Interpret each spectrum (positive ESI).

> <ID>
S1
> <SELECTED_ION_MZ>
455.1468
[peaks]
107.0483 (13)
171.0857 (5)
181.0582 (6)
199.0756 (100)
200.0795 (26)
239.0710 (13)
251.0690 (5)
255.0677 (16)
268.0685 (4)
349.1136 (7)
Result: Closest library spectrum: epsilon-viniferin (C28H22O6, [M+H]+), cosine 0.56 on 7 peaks; too weak to name it. Retention time: 91 s.

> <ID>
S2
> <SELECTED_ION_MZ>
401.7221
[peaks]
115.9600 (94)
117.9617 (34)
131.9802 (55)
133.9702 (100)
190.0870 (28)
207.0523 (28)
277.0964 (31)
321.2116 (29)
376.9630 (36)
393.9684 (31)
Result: Likely inorganic or metal-containing ion. Estimated probability 0.65. Retention time: 141 s.

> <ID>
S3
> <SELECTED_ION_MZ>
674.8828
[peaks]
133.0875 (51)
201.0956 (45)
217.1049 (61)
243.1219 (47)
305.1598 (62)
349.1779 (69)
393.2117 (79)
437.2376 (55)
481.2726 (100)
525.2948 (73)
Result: Not annotated. Retention time: 177 s.

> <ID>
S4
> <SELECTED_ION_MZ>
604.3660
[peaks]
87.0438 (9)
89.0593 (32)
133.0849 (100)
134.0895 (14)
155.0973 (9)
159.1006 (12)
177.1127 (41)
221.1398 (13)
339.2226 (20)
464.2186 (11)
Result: Fragments with one fitting formula: 89.0593 C4H9O2+, 87.0438 C4H7O2+. Possible markers: 89.0593 (polyethylene glycol unit). Retention time: 197 s.

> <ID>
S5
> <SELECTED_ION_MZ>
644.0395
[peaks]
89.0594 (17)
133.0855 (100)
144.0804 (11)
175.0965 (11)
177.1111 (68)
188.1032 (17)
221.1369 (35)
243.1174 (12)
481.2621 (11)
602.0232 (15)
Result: Fragments with one fitting formula: 144.0804 C10H10N+, 89.0594 C4H9O2+. Possible markers: 89.0594 (polyethylene glycol unit). Retention time: 234 s.

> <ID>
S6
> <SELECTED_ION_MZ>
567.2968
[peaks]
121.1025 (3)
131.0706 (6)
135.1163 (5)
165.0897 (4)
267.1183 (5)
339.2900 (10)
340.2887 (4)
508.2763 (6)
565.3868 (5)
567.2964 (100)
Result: Fragments with one fitting formula: 135.1163 C10H15+, 131.0706 C6H11O3+. Retention time: 573 s.

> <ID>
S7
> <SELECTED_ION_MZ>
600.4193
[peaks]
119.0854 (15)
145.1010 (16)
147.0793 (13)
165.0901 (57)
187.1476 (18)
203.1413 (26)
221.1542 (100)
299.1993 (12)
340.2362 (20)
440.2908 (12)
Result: Fragments with one fitting formula: 145.1010 C11H13+, 119.0854 C9H11+. Retention time: 773 s.

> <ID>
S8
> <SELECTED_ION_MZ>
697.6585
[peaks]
121.0995 (4)
137.0574 (4)
250.2436 (4)
262.2528 (34) [C18H32N+]
263.2607 (8)
283.0999 (4)
360.2704 (6)
360.3237 (100)
361.3294 (24)
622.0396 (4)
Result: Best ion formula, uncertain: C44H86N2NaO2+. Another ion of the same compound would help confirm this. Estimated probability 0.74. Retention time: 837 s.

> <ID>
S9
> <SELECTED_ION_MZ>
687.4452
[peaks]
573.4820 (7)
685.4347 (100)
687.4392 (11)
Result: Tentative formulas, best first: C35H70NaO7P2+ 0.11. Retention time: 963 s.

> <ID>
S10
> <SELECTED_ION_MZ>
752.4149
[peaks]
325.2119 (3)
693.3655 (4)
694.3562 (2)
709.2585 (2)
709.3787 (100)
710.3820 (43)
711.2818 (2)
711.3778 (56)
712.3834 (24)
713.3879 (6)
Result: Tentative formulas, best first: C37H63NNaO13+ 0.20. Retention time: 971 s.

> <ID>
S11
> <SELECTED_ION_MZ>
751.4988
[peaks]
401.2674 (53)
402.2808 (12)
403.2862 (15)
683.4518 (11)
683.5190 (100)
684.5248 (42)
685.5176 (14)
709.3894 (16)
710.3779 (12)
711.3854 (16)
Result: Tentative formulas, best first: C41H72N2O8P+ 0.10. Retention time: 1014 s.

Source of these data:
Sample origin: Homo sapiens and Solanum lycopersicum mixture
MS platform: maXis
Extract: 70/30 methanol/water, SPE Oasis HLB
Serum percent: 0
Material: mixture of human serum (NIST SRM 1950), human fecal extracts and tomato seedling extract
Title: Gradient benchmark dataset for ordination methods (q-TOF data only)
